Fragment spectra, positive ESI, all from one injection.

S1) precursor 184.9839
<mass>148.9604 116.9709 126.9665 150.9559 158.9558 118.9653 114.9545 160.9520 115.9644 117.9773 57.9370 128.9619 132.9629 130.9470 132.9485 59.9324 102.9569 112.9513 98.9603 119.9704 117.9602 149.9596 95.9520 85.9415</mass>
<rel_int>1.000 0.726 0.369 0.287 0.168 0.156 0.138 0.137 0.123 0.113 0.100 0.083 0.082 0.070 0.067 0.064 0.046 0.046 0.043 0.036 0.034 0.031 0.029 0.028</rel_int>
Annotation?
Likely inorganic or metal-containing ion. Retention 11.6 min.

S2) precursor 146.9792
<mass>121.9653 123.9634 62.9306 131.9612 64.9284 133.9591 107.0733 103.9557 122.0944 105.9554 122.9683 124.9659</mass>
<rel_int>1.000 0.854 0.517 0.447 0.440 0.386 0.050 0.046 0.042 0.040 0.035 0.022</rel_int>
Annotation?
Likely inorganic or metal-containing ion. Retention 12.1 min.

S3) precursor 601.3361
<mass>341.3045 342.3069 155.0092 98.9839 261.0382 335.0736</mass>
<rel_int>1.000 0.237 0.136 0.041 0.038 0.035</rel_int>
<annotation>"C21H41O3+" "" "C3H8O5P+" "H4O4P+" "" ""</annotation>
What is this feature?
Probably LPI 18:0, C27H53O12P, as [M+H]+. Retention 7.0 min.

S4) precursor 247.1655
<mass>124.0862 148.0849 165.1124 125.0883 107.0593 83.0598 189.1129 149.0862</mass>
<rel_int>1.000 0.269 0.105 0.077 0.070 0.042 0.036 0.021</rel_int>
<annotation>"C6H10N3+" "" "C8H13N4+" "" "C6H7N2+" "C4H7N2+" "" ""</annotation>
Best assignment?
Best ion formula, uncertain: C12H19N6+. Retention 12.2 min.

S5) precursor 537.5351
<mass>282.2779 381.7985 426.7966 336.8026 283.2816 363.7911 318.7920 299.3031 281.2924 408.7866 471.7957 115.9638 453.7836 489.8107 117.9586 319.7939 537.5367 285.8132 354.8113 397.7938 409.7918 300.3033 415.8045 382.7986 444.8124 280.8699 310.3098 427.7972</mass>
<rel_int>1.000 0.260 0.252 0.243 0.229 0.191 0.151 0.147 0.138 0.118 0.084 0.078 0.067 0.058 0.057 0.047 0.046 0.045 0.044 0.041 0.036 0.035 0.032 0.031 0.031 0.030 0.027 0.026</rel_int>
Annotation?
[M+H]+ of C34H68N2O2; a weak lead is N-[2-(hexadecanoylamino)ethyl]hexadecanamide, CCCCCCCCCCCCCCCC(=O)NCCNC(=O)CCCCCCCCCCCCCCC or something close to it. Much of the strong signal is not assigned to this ion. Retention 11.4 min.

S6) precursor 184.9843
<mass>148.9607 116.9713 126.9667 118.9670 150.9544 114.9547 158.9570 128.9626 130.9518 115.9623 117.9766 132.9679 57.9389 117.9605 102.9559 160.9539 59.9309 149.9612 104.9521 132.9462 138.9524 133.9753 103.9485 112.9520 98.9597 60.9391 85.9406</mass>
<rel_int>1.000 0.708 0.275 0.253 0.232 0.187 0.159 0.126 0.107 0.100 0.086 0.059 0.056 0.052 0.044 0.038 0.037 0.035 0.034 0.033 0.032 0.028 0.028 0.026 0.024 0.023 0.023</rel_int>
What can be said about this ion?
Likely inorganic or metal-containing ion. Retention 11.1 min.

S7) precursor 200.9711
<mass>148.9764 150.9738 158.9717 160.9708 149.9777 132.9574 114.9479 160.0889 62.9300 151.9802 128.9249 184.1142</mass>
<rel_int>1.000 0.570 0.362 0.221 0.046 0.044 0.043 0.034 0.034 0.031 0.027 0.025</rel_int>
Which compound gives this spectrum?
Likely inorganic or metal-containing ion. Retention 12.1 min.

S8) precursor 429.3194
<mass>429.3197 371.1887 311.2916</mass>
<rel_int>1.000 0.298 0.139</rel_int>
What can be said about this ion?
Best ion formula, uncertain: C24H45O6+. This scan alone may not settle the call. Retention 7.4 min.

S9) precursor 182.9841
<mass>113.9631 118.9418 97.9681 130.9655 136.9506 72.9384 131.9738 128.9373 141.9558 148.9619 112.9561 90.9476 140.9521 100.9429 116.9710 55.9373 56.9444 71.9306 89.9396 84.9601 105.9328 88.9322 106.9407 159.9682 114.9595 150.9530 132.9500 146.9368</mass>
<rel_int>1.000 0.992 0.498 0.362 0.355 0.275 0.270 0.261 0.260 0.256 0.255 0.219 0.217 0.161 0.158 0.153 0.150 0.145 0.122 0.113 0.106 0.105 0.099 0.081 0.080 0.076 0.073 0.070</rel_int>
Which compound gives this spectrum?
Likely inorganic or metal-containing ion. Retention 12.4 min.

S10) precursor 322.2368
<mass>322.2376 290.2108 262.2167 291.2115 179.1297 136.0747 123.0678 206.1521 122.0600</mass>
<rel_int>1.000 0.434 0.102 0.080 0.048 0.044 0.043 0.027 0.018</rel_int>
<annotation>"C19H32NO3+ (precursor)" "C18H28NO2+" "C17H28NO+" "" "C11H17NO+•" "C8H10NO+" "" "C13H20NO+" "C7H8NO+"</annotation>
Best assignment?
[M+H]+ of C19H31NO3; a weak lead is methyl 12-(5-hydroxy-6-methyl-2-pyridinyl)dodecanoate, COC(=O)CCCCCCCCCCCc1ccc(O)c(C)n1 or something close to it. Retention 4.8 min.
Structure candidates for C19H31NO3 [M+H]+, most likely first: methyl 12-(5-hydroxy-6-methyl-2-pyridinyl)dodecanoate, COC(=O)CCCCCCCCCCCc1ccc(O)c(C)n1: 27%; other: 73%

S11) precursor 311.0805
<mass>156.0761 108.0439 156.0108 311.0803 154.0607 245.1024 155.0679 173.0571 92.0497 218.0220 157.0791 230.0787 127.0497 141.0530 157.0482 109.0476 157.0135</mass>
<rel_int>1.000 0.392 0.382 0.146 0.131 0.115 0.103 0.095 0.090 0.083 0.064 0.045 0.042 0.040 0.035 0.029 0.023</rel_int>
<annotation>"C6H10N3O2+ (*Nc1cc(OC)nc(OC)n1)" "C6H6NO+" "C6H6NO2S+ (*S(=O)(=O)c1ccc(N)cc1)" "C12H15N4O4S+ (precursor)" "C6H8N3O2+ (*Nc1cc(OC)nc(OC)n1)" "C12H13N4O2+" "C6H9N3O2+•" "" "C6H6N+ (*c1ccc(N)cc1)" "C6H8N3O4S+ (*S(=O)(=O)Nc1cc(OC)nc(OC)n1)" "" "" "C5H7N2O2+" "" "" "" ""</annotation>
Annotation?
Likely Sulfadimethoxine, COc1cc(NS(=O)(=O)c2ccc(N)cc2)nc(OC)n1 (C12H14N4O4S, [M+H]+). Class: Benzene and substituted derivatives. Retention 3.9 min.
Structure candidates for C12H14N4O4S [M+H]+, most likely first: Sulfadimethoxine, COc1cc(NS(=O)(=O)c2ccc(N)cc2)nc(OC)n1: 79%; sulphamoprine, COc1cc(OC)nc(NS(=O)(=O)c2ccc(N)cc2)n1: 9%; Sulfadoxine, COc1ncnc(NS(=O)(=O)c2ccc(N)cc2)c1OC: 5%; other: 7%

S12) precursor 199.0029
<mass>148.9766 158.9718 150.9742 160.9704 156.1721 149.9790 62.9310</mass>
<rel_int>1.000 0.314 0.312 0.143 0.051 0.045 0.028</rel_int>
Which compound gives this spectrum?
Likely inorganic or metal-containing ion. Retention 12.2 min.

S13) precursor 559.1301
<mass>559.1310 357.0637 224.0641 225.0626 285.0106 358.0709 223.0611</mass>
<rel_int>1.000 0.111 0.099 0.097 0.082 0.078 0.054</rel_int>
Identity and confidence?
Likely siloxane background ion. This scan alone may not settle the call. Retention 8.5 min.

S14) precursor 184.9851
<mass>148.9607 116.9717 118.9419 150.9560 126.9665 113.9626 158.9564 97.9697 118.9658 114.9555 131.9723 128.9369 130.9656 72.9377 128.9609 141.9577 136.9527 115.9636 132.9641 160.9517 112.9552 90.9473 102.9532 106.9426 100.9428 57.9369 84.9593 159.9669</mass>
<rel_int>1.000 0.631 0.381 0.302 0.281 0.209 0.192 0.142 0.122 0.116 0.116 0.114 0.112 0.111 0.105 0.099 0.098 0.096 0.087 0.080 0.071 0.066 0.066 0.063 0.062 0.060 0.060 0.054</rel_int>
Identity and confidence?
Likely inorganic or metal-containing ion. Retention 12.2 min.

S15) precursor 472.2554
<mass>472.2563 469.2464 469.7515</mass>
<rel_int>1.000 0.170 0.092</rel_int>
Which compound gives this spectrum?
Best ion formula, uncertain: C24H34N5O5+. This ion alone may not settle the call. Retention 3.8 min.

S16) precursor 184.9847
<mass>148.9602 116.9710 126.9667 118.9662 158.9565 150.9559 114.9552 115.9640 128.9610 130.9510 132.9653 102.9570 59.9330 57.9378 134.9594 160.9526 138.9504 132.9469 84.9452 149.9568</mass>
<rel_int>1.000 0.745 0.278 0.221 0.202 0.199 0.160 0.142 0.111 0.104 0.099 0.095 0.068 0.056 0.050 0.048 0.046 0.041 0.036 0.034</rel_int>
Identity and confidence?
Likely inorganic or metal-containing ion. Retention 10.6 min.

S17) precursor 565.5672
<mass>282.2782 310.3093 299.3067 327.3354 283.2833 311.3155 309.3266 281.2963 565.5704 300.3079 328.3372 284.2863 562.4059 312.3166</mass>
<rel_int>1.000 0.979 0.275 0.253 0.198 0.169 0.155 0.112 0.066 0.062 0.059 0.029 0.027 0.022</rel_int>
<annotation>"C18H36NO+" "C20H40NO+" "C18H39N2O+" "C20H43N2O+" "" "" "C20H41N2+" "C18H37N2+" "C36H73N2O2+ (precursor)" "" "" "" "" ""</annotation>
What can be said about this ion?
[M+H]+ of C36H72N2O2; probably N-[2-(hexadecanoylamino)ethyl]octadecanamide, CCCCCCCCCCCCCCCCCC(=O)NCCNC(=O)CCCCCCCCCCCCCCC or a near isomer. Class: Fatty Acyls. Retention 9.4 min.
Structure candidates for C36H72N2O2 [M+H]+, most likely first: N-[2-(hexadecanoylamino)ethyl]octadecanamide, CCCCCCCCCCCCCCCCCC(=O)NCCNC(=O)CCCCCCCCCCCCCCC: 73%; other: 27%

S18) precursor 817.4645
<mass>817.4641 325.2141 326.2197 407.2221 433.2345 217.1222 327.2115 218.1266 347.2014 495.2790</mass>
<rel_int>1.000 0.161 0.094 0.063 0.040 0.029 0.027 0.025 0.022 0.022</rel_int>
<annotation>"C50H66NaO8+ (precursor)" "" "C20H31NaO2+•" "C26H31O4+" "" "C14H17O2+" "" "" "" ""</annotation>
Best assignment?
Ion C50H66NaO8+, likely [M+Na]+ of C50H66O8; structure open. This scan alone may not settle the call. Retention 8.2 min.
Structure candidates for C50H66O8 [M+Na]+, most likely first: CC(C)(C)c1cc(C(C)(CC(=O)OCCOC(=O)CC(C)(c2ccc(O)c(C(C)(C)C)c2)c2ccc(O)c(C(C)(C)C)c2)c2ccc(O)c(C(C)(C)C)c2)ccc1O: 37%; CC(C)(C)c1cc(O)ccc1C(C)(CC(=O)OCCOC(=O)CC(C)(c1ccc(O)cc1C(C)(C)C)c1ccc(O)cc1C(C)(C)C)c1ccc(O)cc1C(C)(C)C: 5%; other: 58%

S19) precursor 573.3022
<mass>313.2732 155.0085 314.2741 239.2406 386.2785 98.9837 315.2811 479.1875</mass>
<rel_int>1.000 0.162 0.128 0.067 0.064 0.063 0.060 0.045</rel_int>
<annotation>"C19H37O3+" "" "" "" "" "H4O4P+" "" ""</annotation>
Which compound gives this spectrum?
Probably LPI 16:0, C25H49O12P, as [M+H]+. Retention 6.3 min.

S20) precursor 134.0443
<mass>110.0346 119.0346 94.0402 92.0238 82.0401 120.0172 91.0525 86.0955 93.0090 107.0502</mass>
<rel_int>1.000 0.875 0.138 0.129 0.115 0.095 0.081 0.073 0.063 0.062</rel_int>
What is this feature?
No annotation. Retention 0.4 min.

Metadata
Source: Mus musculus
Mass spectrometer: impact
Study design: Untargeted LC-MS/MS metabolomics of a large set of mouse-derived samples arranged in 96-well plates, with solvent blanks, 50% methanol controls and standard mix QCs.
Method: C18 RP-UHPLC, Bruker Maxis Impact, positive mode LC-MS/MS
